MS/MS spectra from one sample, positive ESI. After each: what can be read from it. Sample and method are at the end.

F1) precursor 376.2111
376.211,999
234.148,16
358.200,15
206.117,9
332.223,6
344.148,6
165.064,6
Ion C21H30NO5+, likely [M+H]+ of C21H29NO5; structure open. Confidence 0.75. tR 4.6 min.
Peak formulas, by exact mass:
- 206.117 C12H16NO2+
- 234.148 C14H20NO2+
- 358.200 C21H28NO4+ (H2O lost)
- 376.211 precursor
Structure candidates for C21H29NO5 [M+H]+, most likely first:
- CCC1C2C(CCCN3C(C4CCC(=O)O4)CCC23)OC12C=C(C)C(=O)O2, p=0.46
- not listed, p=0.54

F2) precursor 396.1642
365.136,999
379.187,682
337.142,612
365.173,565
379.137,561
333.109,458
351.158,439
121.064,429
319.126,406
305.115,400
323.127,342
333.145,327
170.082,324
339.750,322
Losses from the precursor: NH3 to 379.137. By mass alone: 121.064 C8H9O+. tR 4.3 min.

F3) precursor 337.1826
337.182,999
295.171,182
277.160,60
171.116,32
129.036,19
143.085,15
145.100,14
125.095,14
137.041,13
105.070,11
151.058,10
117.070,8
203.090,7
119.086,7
Tentative composition C19H29O3S+. Confidence 0.82. tR 5.2 min.
Peak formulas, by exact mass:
- 105.070 C8H9+
- 117.070 C9H9+
- 125.095 C8H13O+
- 129.036 C6H9OS+
- 137.041 C8H9S+
- 143.085 C11H11+
- 145.100 C11H13+
- 171.116 C13H15+
- 277.160 C17H25OS+ (C2H4O2 lost)
- 295.171 C17H27O2S+ (C2H2O lost)
- 337.182 precursor

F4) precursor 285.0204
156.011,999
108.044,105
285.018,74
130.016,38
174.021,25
Likely Sulfachloropyridazine, Nc1ccc(S(=O)(=O)Nc2ccc(Cl)nn2)cc1 (C10H9ClN4O2S, [M+H]+). Likely class: Benzene and substituted derivatives. Confidence 0.89. tR 4.4 min.
Peak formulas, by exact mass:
- 108.044 C6H6NO+
- 156.011 C6H6NO2S+ (*S(=O)(=O)c1ccc(N)cc1)
- 285.018 precursor
Structure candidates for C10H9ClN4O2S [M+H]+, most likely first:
- Sulfachloropyridazine, Nc1ccc(S(=O)(=O)Nc2ccc(Cl)nn2)cc1, p=0.89
- Sulfaclozine, Nc1ccc(S(=O)(=O)Nc2cncc(Cl)n2)cc1, p=0.04
- not listed, p=0.07

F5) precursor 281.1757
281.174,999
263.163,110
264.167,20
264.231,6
Tentative composition C16H25O4+. A better scan would help confirm this. Confidence 0.88. tR 5.0 min.
Peak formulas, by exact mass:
- 263.163 C16H23O3+ (H2O lost)
- 281.174 precursor

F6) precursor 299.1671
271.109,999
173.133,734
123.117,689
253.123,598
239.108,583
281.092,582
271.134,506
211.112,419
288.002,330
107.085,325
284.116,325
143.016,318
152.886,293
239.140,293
Losses from the precursor: C2H4 to 271.134. By mass alone: 123.117 C9H15+, 107.085 C8H11+. tR 4.2 min.

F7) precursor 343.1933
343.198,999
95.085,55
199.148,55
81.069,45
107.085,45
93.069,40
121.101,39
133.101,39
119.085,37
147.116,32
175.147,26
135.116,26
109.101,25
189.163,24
Candidate ion formulas, none certain: C18H31O4S+ 0.64; C21H28ClN2+ 0.32. Under C18H31O4S+: peaks explained: 199.148 C15H19+, 189.163 C14H21+, 175.147 C13H19+, 147.116 C11H15+, 135.116 C10H15+, 133.101 C10H13+, 121.101 C9H13+, 119.085 C9H11+, 109.101 C8H13+, 107.085 C8H11+, 95.085 C7H11+, 93.069 C7H9+, 81.069 C6H9+. tR 5.2 min.

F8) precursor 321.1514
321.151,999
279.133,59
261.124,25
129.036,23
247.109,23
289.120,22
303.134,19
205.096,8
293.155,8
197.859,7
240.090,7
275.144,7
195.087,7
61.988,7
Losses from the precursor: CO to 293.155, CH2O2 to 275.144. tR 4.8 min.

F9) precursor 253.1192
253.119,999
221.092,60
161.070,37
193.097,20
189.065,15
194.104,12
Losses from the precursor: CH4O to 221.092, C2H4O2 to 193.097. tR 5.1 min.

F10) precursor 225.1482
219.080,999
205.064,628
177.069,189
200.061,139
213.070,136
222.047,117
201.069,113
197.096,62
Tentative composition C13H21O3+. This spectrum alone may not be enough to confirm it. tR 4.9 min.

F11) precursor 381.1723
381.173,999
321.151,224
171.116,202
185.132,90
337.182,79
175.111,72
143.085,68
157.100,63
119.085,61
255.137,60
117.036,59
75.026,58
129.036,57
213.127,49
Losses from the precursor: CO2 to 337.182, C2H4O2 to 321.151. Candidate ion formulas, none certain: C20H29O5S+ 0.76. Under C20H29O5S+: fragments: 337.182 C19H29O3S+, 321.151 C18H25O3S+, 255.137 C17H19O2+, 213.127 C15H17O+, 185.132 C14H17+, 175.111 C12H15O+, 171.116 C13H15+, 157.100 C12H13+, 143.085 C11H11+, 129.036 C6H9OS+, 119.085 C9H11+, 117.036 C5H9OS+, 75.026 C3H7S+. tR 5.1 min.

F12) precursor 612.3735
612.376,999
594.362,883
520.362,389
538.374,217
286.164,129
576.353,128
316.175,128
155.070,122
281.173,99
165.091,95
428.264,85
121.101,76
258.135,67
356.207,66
Losses from the precursor: H2O to 594.362. By mass alone: 165.091 C10H13O2+, 155.070 C8H11O3+, 121.101 C9H13+. tR 5.2 min.

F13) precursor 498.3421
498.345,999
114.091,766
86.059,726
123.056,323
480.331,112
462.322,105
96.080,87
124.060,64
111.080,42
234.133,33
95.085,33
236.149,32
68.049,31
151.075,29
Losses from the precursor: H2O to 480.331. By mass alone: 114.091 C6H12NO+, 111.080 C7H11O+, 96.080 C6H10N+, 86.059 C4H8NO+. tR 5.3 min.

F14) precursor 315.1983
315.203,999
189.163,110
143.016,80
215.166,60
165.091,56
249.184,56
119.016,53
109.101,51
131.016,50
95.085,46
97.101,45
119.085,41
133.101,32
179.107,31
By mass alone: 109.101 C8H13+, 97.101 C7H13+, 95.085 C7H11+. tR 5.4 min.

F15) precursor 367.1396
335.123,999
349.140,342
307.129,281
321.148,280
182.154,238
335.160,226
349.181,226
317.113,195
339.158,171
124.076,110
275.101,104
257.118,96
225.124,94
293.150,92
By mass alone: 124.076 C7H10NO+. tR 4.3 min.

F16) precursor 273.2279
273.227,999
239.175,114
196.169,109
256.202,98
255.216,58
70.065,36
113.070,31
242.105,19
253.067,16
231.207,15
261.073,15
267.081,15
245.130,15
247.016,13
The ion is C13H29N4O2+. Confidence 0.97. tR 4.5 min.
Peak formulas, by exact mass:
- 70.065 C4H8N+
- 113.070 C5H9N2O+
- 196.169 C12H22NO+ (CH7N3O lost)
- 255.216 C13H27N4O+ (H2O lost)
- 256.202 C13H26N3O2+ (NH3 lost)
- 273.227 precursor
Structure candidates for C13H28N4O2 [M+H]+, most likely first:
- CCCCCCCNC(CCCNC(=N)N)C(=O)O, p=0.33
- CCCCCC(C)NC(CCCNC(=N)N)C(=O)O, p=0.11
- not listed, p=0.56

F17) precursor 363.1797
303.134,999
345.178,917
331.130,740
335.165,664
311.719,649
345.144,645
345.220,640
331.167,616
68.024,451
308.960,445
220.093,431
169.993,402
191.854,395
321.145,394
The ion is C20H27O6+. A better scan would help confirm this. tR 5.3 min.

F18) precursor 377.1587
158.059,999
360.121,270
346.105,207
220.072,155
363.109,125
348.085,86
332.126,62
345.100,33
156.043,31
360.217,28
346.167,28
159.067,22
Tentative composition C20H25O7+. A better scan would help confirm this. tR 4.7 min.

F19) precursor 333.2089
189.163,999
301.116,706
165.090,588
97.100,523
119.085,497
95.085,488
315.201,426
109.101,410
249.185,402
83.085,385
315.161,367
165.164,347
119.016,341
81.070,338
By mass alone: 119.085 C9H11+, 109.101 C8H13+, 97.100 C7H13+, 95.085 C7H11+, 83.085 C6H11+, 81.070 C6H9+. tR 5.3 min.

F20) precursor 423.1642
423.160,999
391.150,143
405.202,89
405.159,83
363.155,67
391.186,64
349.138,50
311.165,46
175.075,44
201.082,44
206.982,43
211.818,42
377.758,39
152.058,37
Tentative composition C21H27O9+. This spectrum alone may not be enough to confirm it. tR 4.5 min.

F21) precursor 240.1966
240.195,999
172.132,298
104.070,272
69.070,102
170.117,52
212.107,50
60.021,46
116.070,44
Ion C14H26NO2+, likely [M+H]+ of C14H25NO2; structure open. Confidence 0.83. tR 4.5 min.
Peak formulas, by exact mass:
- 69.070 C5H9+
- 104.070 C4H10NO2+
- 116.070 C5H10NO2+
- 170.117 C9H16NO2+ (C5H10 lost)
- 172.132 C9H18NO2+ (C5H8 lost)
- 240.195 precursor
Structure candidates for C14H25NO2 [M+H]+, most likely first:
- CC(C)=CCN(CC=C(C)C)CCCC(=O)O (in silico), p=0.11
- not listed, p=0.89

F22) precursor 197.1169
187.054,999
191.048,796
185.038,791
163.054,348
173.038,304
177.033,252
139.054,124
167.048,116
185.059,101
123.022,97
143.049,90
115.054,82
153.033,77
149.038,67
No confident match or formula. tR 4.5 min.

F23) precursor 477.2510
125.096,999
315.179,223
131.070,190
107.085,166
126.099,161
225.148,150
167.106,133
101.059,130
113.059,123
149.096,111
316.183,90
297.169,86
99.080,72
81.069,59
By mass alone: 167.106 C10H15O2+, 149.096 C10H13O+, 131.070 C6H11O3+, 125.096 C8H13O+, 113.059 C6H9O2+, 107.085 C8H11+, 101.059 C5H9O2+, 99.080 C6H11O+, 81.069 C6H9+. Candidate ion formulas, none certain: C23H41O8S+ 0.17. tR 5.4 min.

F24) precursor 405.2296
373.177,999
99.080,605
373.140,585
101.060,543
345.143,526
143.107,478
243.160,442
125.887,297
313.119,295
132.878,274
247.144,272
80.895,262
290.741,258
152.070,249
By mass alone: 152.070 C8H10NO2+, 143.107 C8H15O2+, 101.060 C5H9O2+, 99.080 C6H11O+. tR 4.9 min.

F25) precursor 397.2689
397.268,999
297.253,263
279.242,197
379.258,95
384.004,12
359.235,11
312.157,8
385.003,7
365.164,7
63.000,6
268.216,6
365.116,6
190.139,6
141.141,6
Tentative composition C21H37N2O5+. Confidence 0.57. tR 5.4 min.
Peak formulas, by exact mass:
- 279.242 C17H31N2O+
- 297.253 C17H33N2O2+
- 379.258 C21H35N2O4+ (H2O lost)
- 397.268 precursor

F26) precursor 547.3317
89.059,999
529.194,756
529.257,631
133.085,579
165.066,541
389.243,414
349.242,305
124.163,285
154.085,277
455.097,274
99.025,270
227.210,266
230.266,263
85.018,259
Likely dodecaethylene glycol, OCCOCCOCCOCCOCCOCCOCCOCCOCCOCCOCCOCCO (C24H50O13, [M+H]+). tR 4.2 min.

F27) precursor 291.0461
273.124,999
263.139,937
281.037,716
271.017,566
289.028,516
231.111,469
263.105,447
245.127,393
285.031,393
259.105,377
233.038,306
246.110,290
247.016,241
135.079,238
Likely metal adduct ion. Confidence 0.51. tR 4.7 min.

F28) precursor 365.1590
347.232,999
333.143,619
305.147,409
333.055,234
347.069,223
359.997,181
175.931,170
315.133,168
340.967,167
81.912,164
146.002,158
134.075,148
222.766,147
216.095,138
Likely metal adduct ion. A better scan would help confirm this. Confidence 0.58. tR 4.9 min.

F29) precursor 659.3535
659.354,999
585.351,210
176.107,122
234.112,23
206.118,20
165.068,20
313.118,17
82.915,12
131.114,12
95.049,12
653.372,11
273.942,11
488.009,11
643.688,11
Losses from the precursor: C2H2O3 to 585.351. By mass alone: 95.049 C6H7O+. tR 5.4 min.

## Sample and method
Source given for the study: environmental samples
Mass spectrometer: LTQ Orbitrap Elite
Sample: setting: coastal pier, diel sampling; material: seawater dissolved organic matter; extract: PPL solid-phase extraction; method: positive mode DDA LC-MS/MS, LTQ Orbitrap Elite
Project: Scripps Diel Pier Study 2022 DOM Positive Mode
